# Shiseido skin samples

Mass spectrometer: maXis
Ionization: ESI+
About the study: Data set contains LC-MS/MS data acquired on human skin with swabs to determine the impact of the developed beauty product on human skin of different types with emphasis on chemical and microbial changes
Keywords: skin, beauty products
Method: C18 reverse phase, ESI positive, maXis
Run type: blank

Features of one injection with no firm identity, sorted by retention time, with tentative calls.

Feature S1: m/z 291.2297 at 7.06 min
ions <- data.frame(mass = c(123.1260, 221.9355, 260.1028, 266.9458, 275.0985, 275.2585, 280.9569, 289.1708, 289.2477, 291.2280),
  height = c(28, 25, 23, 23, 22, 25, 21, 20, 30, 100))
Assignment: Tentative composition C17H32NaO2+. Another ion of the same compound would help confirm this. Much of the strong signal is not assigned to this ion.

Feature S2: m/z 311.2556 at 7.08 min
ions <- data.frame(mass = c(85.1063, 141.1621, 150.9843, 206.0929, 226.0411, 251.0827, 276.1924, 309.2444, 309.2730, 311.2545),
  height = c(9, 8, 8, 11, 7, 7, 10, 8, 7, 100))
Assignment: Tentative composition C17H36NaO3+. Another ion of the same compound would help confirm this.

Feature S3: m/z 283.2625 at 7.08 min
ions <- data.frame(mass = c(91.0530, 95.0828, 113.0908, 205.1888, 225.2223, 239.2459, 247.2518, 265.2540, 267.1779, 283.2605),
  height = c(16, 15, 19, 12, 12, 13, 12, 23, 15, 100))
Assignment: Tentative composition C18H35O2+.

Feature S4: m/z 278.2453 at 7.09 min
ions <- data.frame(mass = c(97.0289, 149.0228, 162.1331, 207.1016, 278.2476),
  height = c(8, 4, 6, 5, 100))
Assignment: Tentative composition C16H33NNaO+. Another ion of the same compound would help confirm this.

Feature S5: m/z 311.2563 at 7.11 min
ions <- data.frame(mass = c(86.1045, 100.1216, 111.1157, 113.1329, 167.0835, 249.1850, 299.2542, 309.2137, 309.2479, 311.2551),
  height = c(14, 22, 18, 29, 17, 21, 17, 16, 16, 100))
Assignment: Tentative composition C19H35O3+. Another ion of the same compound would help confirm this.

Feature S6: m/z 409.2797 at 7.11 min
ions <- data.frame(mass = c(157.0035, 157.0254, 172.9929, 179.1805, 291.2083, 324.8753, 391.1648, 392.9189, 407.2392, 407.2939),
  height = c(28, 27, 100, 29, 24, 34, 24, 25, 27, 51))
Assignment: No confident match or formula.

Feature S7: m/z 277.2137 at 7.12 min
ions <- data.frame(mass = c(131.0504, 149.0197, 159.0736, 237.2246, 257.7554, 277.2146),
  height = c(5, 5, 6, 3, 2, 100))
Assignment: The ion is C16H30NaO2+. Another ion of the same compound would help confirm this.

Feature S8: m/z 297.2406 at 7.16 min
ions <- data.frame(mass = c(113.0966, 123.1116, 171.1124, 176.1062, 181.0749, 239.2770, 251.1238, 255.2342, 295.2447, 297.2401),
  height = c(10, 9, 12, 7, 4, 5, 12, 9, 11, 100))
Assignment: Tentative composition C18H33O3+. A better scan would help confirm this.

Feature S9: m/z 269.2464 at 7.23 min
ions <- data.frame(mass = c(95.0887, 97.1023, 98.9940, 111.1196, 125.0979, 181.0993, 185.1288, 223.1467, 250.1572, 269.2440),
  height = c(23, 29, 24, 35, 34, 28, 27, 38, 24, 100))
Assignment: Fragments with one fitting formula: 125.0979 C8H13O+, 97.1023 C7H13+.

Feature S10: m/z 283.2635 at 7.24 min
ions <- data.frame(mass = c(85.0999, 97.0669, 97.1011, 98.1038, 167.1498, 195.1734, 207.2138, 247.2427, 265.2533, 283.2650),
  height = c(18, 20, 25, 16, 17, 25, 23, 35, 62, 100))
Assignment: Likely formula C18H34O2 ([M+H]+, ion C18H35O2+).

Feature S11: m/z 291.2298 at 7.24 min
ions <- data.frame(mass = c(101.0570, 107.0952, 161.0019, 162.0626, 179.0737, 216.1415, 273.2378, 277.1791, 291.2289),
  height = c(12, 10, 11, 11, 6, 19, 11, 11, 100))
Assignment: Tentative composition C17H32NaO2+. Another ion of the same compound would help confirm this.

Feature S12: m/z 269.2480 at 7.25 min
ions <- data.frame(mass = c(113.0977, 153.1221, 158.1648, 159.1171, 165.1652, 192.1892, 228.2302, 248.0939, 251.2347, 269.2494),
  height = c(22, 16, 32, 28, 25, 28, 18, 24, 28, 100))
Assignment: Tentatively the lipid FA 17:1 (C17H32O2, [M+H]+). A better scan would help confirm this. (p = 0.58)

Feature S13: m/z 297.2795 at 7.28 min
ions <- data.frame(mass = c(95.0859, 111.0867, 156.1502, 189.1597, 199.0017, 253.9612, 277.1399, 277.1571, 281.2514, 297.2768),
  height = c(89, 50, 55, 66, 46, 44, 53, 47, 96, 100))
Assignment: Tentative composition C19H37O2+.

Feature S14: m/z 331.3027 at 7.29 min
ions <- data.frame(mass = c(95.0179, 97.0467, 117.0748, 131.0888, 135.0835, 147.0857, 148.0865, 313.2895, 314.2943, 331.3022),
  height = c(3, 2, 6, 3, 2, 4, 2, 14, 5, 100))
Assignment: Losses from the precursor: H2O to 313.2895.

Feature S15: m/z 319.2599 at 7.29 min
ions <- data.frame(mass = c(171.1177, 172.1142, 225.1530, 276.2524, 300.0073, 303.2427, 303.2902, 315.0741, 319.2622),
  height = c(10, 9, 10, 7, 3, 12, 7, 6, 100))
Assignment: Tentative composition C19H36NaO2+. Another ion of the same compound would help confirm this.

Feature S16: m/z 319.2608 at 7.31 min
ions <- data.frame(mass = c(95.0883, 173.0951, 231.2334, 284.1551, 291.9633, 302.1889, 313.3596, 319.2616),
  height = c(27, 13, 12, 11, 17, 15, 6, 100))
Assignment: Tentative composition C19H36NaO2+. Another ion of the same compound would help confirm this.

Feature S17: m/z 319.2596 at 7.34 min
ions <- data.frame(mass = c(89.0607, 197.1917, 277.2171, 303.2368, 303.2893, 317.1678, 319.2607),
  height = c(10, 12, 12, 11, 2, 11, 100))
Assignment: Tentative composition C19H36NaO2+. Another ion of the same compound would help confirm this. (p = 0.66)

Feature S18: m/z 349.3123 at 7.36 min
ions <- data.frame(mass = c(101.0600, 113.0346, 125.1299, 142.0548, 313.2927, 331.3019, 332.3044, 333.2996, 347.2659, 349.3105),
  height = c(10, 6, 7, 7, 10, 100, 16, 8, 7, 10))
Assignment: Tentative composition C23H41O2+. A better scan would help confirm this. (p = 0.70)

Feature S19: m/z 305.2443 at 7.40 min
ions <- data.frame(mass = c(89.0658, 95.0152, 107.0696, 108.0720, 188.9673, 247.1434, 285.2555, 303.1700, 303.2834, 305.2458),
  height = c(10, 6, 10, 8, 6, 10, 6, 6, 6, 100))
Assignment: Tentative composition C18H34NaO2+. Another ion of the same compound would help confirm this.

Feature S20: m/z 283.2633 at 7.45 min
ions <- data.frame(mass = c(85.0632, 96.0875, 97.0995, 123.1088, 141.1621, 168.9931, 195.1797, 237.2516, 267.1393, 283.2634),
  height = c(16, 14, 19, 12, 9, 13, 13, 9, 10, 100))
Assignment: Tentative composition C18H35O2+. A better scan would help confirm this.

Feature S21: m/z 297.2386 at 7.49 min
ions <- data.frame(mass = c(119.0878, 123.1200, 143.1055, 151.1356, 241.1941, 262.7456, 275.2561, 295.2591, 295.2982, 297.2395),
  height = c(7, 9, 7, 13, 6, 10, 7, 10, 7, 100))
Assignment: Tentative composition C16H34NaO3+. Another ion of the same compound would help confirm this.

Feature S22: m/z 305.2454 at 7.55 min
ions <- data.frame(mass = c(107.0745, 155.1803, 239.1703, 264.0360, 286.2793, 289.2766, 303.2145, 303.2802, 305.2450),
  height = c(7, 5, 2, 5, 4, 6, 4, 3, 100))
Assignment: Tentative composition C18H34NaO2+. Another ion of the same compound would help confirm this.

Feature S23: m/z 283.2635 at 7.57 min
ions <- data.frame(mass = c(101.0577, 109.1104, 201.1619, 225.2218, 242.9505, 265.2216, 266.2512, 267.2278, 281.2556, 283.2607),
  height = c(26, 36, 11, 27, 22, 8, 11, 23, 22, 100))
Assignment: Tentative composition C18H35O2+. A better scan would help confirm this.

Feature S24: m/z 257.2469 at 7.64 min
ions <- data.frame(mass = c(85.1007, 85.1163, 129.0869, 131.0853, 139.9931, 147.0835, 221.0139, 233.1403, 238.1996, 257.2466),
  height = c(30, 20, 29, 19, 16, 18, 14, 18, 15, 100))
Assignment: The ion is C16H33O2+. A better scan would help confirm this.

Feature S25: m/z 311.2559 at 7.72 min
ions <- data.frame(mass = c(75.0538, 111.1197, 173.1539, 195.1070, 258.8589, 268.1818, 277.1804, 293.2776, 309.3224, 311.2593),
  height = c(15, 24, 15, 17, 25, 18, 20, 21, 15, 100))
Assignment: Fragments with one fitting formula: 75.0538 C2H7N2O+.

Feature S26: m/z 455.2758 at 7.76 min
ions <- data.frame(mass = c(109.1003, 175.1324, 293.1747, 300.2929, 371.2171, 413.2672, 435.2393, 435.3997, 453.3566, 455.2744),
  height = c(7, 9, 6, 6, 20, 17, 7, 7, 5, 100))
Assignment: Ranked ion formulas (unconfirmed): C23H39N2O7+ 0.13. Losses from the precursor: C2H2O to 413.2672.

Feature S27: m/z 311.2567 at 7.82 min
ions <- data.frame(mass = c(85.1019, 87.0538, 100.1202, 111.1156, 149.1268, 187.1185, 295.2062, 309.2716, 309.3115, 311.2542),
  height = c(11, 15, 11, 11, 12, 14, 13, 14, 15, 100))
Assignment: Fragments with one fitting formula: 111.1156 C8H15+, 87.0538 C3H7N2O+, 85.1019 C6H13+.

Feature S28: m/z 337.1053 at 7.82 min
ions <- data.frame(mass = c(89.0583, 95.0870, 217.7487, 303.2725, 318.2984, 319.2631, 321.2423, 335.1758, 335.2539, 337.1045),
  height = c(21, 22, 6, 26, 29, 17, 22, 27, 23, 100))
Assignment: Fragments with one fitting formula: 95.0870 C7H11+, 89.0583 C4H9O2+. Possible markers: 89.0583 (polyethylene glycol unit).

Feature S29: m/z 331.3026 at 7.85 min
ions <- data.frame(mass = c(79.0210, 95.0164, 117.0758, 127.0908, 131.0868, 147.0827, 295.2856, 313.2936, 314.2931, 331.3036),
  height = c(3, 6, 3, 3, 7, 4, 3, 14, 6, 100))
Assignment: Losses from the precursor: H2O to 313.2936.

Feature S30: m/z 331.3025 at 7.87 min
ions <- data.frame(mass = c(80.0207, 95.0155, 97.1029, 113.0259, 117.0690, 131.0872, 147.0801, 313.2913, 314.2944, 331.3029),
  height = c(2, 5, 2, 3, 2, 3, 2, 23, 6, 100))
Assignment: Ranked ion formulas (unconfirmed): C23H39O+ 0.88. Losses from the precursor: H2O to 313.2913. Fragments with one fitting formula: 97.1029 C7H13+.

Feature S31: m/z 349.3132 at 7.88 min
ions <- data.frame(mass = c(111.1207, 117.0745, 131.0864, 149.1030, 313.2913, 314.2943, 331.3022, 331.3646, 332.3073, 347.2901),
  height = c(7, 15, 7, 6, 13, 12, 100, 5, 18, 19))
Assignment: Ranked ion formulas (unconfirmed): C23H41O2+ 0.86. The first would be C23H40O2 as [M+H]+. Losses from the precursor: H2O to 331.3022, 2 H2O to 313.2913.

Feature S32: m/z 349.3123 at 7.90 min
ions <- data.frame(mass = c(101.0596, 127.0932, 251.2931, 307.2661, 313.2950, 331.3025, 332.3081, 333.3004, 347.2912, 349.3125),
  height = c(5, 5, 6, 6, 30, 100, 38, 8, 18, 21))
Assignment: Tentative composition C23H41O2+. (p = 0.57)

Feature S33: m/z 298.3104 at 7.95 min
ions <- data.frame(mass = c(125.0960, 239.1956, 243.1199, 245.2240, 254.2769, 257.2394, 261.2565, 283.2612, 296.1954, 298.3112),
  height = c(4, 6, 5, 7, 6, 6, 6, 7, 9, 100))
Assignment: Tentative composition C19H40NO+.

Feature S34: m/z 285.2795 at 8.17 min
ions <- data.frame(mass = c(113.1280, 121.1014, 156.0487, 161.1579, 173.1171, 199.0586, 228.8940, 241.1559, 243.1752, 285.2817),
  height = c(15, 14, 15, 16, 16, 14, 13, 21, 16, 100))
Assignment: Tentative composition C18H37O2+. A better scan would help confirm this.
